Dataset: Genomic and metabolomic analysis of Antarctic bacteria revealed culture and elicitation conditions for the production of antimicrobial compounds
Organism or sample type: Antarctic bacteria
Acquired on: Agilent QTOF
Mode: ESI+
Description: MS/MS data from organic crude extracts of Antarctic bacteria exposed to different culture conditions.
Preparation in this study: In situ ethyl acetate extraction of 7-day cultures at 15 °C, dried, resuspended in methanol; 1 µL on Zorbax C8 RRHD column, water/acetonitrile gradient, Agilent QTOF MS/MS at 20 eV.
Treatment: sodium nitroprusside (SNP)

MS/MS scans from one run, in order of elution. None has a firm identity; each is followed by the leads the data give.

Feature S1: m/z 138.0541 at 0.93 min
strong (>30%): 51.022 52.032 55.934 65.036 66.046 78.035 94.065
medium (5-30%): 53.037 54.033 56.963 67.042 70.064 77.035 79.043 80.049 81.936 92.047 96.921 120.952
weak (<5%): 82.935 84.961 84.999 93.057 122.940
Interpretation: Composition C7H8NO2+; not identified further.
Peak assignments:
- 51.022: C4H3+ (loss of C3H5NO2)
- 54.033: C3H4N+ (loss of C4H4O2)
- 78.035: C5H4N+ (loss of C2H4O2)
- 80.049: C5H6N+ (loss of C2H2O2)
- 94.065: C6H8N+ (loss of CO2)

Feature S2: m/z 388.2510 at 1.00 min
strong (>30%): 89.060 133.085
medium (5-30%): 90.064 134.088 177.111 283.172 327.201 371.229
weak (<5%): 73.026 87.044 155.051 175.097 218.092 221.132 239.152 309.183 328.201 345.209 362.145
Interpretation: Likely Octaethylene glycol, OCCOCCOCCOCCOCCOCCOCCOCCO (C16H34O9, [M+NH4]+).
Peak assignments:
- 87.044: C4H7O2+
- 89.060: C4H9O2+ (*CCOCCO)
- 133.085: C6H13O3+ (*CCOCCOCCO)
- 177.111: C8H17O4+ (*CCOCCOCCOCCO)
- 283.172: C12H27O7+ (*OCCOCCOCCOCCOCCOCCO)
- 327.201: C14H31O8+ (*OCCOCCOCCOCCOCCOCCOCCO)
- 371.229: C16H35O9+ (loss of NH3)
Structure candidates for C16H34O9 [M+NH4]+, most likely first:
- 0.87 Octaethylene glycol, OCCOCCOCCOCCOCCOCCOCCOCCO
- 0.13 other

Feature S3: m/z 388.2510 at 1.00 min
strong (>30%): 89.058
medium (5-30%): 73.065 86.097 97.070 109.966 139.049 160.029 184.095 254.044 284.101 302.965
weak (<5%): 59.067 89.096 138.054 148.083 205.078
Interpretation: Composition C16H38NO9+; not identified further. This scan alone may not settle the call. Some main peaks are unassigned, so the spectrum may be mixed.

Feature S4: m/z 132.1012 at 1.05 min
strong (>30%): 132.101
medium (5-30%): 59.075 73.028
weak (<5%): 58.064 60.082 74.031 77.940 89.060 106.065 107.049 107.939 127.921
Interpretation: [M+H]+ of C6H13NO2; probably Beta-alanine betaine, C[N+](C)(C)CCC(=O)[O-] or a near isomer. This scan alone may not settle the call.
Peak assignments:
- 58.064: C3H8N+ dimethyliminium
- 60.082: C3H10N+ protonated trimethylamine
- 73.028: C3H5O2+ (loss of C3H9N)
- 89.060: C4H9O2+ (loss of C2H5N)
- 132.101: C6H14NO2+ (precursor)
Structure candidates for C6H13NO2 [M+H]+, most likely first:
- 0.72 Beta-alanine betaine, C[N+](C)(C)CCC(=O)[O-]
- 0.28 other

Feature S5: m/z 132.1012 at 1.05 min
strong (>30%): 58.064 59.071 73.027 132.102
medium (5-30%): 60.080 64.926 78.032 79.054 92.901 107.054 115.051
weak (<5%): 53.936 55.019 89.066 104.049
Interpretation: Ion C6H14NO2+, likely [M+H]+ of C6H13NO2; structure open.
Peak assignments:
- 55.019: C3H3O+ (loss of C3H11NO)
- 58.064: C3H8N+ (loss of C3H6O2)
- 60.080: C3H10N+ (loss of C3H4O2)
- 73.027: C3H5O2+ (loss of C3H9N)
- 79.054: C6H7+ (loss of 2 H2O + NH3)
- 132.102: C6H14NO2+ (precursor)
Structure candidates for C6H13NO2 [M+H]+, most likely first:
- 0.54 Beta-alanine betaine, C[N+](C)(C)CCC(=O)[O-]
- 0.46 other

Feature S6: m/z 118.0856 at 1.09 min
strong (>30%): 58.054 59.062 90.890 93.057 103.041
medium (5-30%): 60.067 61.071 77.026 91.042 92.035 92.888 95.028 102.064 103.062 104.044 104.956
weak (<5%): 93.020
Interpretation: Ion formula probably C5H12NO2+. This scan alone may not settle the call.

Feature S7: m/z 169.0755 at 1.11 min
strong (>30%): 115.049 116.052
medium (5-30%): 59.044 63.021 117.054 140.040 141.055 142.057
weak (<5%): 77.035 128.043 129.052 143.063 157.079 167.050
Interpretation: Composition C11H9N2+; not identified further. This scan alone may not settle the call. Some main peaks are unassigned, so the spectrum may be mixed.

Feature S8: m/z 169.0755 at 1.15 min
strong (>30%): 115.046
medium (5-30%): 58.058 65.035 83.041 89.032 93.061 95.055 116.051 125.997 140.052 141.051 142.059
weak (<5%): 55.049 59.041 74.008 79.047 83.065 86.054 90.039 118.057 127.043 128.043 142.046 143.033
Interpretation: Composition C11H9N2+; not identified further. This scan alone may not settle the call.

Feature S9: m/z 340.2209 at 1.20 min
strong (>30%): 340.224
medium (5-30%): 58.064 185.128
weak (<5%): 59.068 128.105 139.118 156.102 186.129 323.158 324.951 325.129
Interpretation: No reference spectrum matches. Candidate ion formulas, none certain: C17H30N3O4+ (68% of fragment height). Top candidate: [M+H]+ of C17H29N3O4. Under C17H30N3O4+: assigned ions: 185.128 C9H17N2O2+, 156.102 C8H14NO2+, 128.105 C7H14NO+, 58.064 C3H8N+.

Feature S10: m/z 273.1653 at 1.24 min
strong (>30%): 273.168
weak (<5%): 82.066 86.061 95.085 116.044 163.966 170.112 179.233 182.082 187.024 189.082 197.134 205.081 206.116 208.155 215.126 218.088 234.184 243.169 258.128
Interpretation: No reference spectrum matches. Formula: undetermined. Low-mass fragments fit 86.061 C4H8NO+, 82.066 C5H8N+.

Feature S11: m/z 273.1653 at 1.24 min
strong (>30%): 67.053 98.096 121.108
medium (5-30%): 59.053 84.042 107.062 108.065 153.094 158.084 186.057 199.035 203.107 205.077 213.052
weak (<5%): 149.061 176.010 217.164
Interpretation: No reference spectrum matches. Formula: undetermined. Low-mass fragments fit 108.065 C3H10NO3+, 98.096 C6H12N+.

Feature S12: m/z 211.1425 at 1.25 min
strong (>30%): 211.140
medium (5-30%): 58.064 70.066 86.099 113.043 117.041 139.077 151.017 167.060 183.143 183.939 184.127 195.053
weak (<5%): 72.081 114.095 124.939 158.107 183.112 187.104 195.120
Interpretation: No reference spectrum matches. Formula: undetermined. Low-mass fragments fit 72.081 C4H10N+, 70.066 C4H8N+, 58.064 C3H8N+. Possible markers: 70.066 (proline immonium).

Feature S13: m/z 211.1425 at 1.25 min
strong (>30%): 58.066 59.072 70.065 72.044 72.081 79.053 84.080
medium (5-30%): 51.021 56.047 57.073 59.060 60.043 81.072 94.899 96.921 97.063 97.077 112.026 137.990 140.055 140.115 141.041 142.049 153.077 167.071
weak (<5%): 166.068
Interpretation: Ion formula probably C11H19N2O2+.
Peak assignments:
- 51.021: C4H3+
- 58.066: C3H8N+
- 59.060: C2H7N2+
- 60.043: C2H6NO+
- 70.065: C4H8N+
- 72.044: C3H6NO+
- 72.081: C4H10N+
- 79.053: C6H7+
- 84.080: C5H10N+
- 97.063: C6H9O+
- 97.077: C5H9N2+

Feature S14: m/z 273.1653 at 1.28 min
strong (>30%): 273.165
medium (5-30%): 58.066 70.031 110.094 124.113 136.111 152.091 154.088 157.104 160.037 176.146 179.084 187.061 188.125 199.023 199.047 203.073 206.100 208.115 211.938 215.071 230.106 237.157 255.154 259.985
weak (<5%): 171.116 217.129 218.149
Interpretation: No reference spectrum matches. Formula: undetermined. Neutral losses: H2O to 255.154. Low-mass fragments fit 124.113 C8H14N+, 58.066 C3H8N+.

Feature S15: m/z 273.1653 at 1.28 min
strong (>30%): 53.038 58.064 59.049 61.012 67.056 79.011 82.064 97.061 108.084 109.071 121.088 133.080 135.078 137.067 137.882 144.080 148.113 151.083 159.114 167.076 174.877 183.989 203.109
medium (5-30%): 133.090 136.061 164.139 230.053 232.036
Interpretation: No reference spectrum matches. Formula: undetermined. Low-mass fragments fit 59.049 C3H7O+, 58.064 C3H8N+.

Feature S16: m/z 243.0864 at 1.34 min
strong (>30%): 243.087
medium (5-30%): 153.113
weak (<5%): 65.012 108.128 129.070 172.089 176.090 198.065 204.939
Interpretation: Ion formula probably C12H11N4O2+.

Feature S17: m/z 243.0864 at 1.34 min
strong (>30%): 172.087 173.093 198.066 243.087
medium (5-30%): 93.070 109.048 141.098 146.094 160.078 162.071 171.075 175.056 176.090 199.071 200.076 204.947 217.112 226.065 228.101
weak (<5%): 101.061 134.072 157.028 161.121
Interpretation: Likely lumichrome, Cc1cc2nc3[nH]c(=O)[nH]c(=O)c3nc2cc1C (C12H10N4O2, [M+H]+). Likely class: Pteridines and derivatives.
Peak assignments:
- 172.087: C10H10N3+ (loss of C2HNO2)
- 198.066: C11H8N3O+ (loss of CH3NO)
- 243.087: C12H11N4O2+ (precursor)
Structure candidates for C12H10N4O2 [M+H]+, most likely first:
- 0.87 lumichrome, Cc1cc2nc3[nH]c(=O)[nH]c(=O)c3nc2cc1C
- 0.13 other

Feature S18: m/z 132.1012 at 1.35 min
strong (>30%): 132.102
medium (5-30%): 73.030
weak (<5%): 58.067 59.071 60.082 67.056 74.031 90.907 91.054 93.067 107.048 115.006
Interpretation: Composition C6H14NO2+; not identified further. This scan alone may not settle the call.

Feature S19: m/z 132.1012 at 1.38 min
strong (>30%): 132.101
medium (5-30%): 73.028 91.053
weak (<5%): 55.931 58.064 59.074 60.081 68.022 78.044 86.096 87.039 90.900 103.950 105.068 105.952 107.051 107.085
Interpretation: Ion C6H14NO2+, likely [M+H]+ of C6H13NO2; structure open.
